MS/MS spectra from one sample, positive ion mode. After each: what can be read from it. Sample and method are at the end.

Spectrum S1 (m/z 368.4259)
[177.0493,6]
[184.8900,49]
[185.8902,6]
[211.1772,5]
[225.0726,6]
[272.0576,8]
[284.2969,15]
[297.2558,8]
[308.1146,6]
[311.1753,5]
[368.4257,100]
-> Tentative composition C25H54N+. Eluted at 406 s.

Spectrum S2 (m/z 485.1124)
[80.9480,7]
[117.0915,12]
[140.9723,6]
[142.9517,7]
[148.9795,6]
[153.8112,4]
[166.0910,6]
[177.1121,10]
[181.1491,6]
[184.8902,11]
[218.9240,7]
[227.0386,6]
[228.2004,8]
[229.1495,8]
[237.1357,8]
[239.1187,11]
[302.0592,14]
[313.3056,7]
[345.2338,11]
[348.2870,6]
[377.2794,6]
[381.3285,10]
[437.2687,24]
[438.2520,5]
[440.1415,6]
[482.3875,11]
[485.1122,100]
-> The ion is C23H21F3N2NaO3S+. This ion alone may not settle the call. Eluted at 408 s.

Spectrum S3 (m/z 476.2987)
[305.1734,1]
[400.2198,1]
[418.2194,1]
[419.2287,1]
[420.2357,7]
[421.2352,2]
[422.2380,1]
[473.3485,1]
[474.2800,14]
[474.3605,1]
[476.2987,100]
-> Tentative composition C25H43NNaO6+. A better scan would help confirm this. Eluted at 409 s.

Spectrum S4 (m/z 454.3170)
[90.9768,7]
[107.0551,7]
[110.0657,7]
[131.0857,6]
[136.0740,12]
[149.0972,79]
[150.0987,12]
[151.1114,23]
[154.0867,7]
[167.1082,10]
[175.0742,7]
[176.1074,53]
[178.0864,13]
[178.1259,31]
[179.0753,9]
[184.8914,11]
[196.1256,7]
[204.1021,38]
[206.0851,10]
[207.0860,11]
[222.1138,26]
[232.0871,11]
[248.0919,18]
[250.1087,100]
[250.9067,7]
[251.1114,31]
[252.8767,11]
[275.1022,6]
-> Tentative composition C25H44NO6+. This ion alone may not settle the call. Eluted at 409 s.

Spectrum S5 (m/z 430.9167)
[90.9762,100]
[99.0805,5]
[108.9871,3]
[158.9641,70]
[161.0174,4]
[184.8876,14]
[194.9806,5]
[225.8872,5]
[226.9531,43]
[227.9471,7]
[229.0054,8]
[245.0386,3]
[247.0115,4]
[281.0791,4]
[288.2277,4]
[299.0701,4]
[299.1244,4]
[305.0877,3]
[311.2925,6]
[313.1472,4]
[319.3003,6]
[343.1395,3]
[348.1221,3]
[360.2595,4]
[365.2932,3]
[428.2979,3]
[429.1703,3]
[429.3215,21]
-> Reads as inorganic or metal-containing ion. Estimated probability 0.80. Eluted at 410 s.

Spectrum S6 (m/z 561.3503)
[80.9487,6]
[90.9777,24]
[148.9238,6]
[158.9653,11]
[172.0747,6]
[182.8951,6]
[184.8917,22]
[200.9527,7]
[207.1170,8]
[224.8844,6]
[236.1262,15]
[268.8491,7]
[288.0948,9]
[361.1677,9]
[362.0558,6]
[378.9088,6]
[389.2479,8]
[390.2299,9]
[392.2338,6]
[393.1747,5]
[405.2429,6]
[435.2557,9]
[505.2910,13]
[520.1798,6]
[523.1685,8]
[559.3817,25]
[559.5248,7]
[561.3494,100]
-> Tentative composition C29H50N2NaO7+. A better scan would help confirm this. Eluted at 411 s.

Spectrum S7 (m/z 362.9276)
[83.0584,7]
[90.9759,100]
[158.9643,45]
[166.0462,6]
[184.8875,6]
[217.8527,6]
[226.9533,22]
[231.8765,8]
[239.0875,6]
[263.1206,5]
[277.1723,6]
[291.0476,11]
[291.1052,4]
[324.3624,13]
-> Probably not a sample metabolite as such: salt cluster ion, C2H9O10SNa6+. Estimated probability 0.97. Eluted at 411 s.

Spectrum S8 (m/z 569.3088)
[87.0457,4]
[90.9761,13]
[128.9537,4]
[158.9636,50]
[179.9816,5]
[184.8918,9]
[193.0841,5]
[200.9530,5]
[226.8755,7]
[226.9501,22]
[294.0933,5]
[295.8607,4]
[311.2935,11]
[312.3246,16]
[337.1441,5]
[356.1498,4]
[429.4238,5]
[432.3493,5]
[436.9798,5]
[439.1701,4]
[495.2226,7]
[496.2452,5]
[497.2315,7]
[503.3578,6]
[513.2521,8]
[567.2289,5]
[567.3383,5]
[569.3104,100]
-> Tentative composition C31H46NaO8+. A better scan would help confirm this. Eluted at 411 s.

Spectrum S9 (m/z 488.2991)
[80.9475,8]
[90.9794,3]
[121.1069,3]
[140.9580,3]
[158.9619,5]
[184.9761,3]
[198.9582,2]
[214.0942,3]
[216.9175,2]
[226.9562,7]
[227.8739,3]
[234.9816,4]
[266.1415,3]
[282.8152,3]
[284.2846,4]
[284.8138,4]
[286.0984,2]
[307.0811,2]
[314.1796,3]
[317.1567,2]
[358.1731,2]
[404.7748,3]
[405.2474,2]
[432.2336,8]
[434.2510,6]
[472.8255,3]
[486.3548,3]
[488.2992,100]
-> Tentative composition C26H43NNaO6+. A better scan would help confirm this. Eluted at 412 s.

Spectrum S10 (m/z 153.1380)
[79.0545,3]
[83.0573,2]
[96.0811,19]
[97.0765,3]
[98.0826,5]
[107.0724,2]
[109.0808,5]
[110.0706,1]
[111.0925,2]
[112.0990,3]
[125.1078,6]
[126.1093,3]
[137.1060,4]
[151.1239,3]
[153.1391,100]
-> Tentative composition C9H17N2+. A better scan would help confirm this. Estimated probability 0.83. Eluted at 414 s.
Fragment ions: 153.1391 C9H17N2+ (precursor) | 125.1078 C7H13N2+ | 111.0925 C6H11N2+ | 107.0724 C7H9N+• | 97.0765 C5H9N2+ | 96.0811 C6H10N+ | 79.0545 C6H7+

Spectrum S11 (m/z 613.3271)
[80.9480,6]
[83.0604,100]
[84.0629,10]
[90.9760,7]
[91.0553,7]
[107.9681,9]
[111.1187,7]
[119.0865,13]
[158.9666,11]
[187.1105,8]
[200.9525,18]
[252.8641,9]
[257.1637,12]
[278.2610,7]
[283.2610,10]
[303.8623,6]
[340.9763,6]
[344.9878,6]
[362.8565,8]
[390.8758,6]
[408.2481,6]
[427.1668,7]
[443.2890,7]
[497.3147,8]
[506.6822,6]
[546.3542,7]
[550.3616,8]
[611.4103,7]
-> Tentative composition C34H37N12+. A better scan would help confirm this. Estimated probability 0.76. Eluted at 414 s.
Fragment ions: 427.1668 C27H19N6+ | 257.1637 C14H19N5+• | 83.0604 C4H7N2+

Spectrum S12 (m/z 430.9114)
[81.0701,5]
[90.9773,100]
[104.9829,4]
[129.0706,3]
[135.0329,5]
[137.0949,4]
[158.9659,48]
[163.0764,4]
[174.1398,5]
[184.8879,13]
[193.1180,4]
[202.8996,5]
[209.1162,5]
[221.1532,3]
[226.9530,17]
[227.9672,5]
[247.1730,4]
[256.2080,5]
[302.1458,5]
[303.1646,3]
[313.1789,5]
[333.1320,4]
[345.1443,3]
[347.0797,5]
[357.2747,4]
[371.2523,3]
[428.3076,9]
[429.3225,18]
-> Reads as inorganic or metal-containing ion. Estimated probability 0.80. Eluted at 415 s.

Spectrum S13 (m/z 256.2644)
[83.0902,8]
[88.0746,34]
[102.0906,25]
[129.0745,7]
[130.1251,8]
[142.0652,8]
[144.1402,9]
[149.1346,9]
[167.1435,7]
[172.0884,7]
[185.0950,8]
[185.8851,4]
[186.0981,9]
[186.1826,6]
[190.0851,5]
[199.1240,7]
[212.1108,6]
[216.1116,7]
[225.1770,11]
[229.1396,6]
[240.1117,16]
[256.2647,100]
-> The ion is C16H34NO+. A better scan would help confirm this. Eluted at 415 s.

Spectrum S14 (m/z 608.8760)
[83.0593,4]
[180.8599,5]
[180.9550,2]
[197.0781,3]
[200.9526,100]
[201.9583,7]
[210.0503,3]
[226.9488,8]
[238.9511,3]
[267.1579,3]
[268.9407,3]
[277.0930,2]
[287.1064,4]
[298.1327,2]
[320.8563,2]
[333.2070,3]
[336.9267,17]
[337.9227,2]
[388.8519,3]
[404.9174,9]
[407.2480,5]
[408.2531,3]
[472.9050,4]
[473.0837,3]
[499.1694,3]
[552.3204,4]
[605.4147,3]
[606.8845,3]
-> Reads as inorganic or metal-containing ion. A better scan would help confirm this. Estimated probability 0.78. Eluted at 417 s.

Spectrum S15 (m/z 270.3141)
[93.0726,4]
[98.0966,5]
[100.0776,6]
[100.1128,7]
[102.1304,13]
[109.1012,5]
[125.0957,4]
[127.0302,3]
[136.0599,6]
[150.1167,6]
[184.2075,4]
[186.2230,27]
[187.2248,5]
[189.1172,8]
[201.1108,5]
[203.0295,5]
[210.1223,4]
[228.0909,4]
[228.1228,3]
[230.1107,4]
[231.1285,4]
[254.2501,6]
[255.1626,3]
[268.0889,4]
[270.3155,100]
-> The ion is C18H40N+. A better scan would help confirm this. Eluted at 419 s.

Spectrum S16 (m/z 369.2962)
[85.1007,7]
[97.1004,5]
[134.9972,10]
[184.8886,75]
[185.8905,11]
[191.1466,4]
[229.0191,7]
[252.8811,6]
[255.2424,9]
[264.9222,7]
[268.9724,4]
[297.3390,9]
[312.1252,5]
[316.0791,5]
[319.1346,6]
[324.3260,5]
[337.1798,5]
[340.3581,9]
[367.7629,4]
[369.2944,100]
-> By mass alone: 97.1004 C7H13+, 85.1007 C6H13+. Eluted at 419 s.

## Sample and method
Organism or sample type: Cutibacterium acnes
Acquired on: maXis
Sample: material: bacterial culture; medium: reinforced clostridial medium with bile salts; strain: Propionibacterium acnes HL002PA1; extract: methanol; method: polar C18 reverse phase, positive ESI, maXis Q-ToF; time: 72 h anaerobic incubation
Title: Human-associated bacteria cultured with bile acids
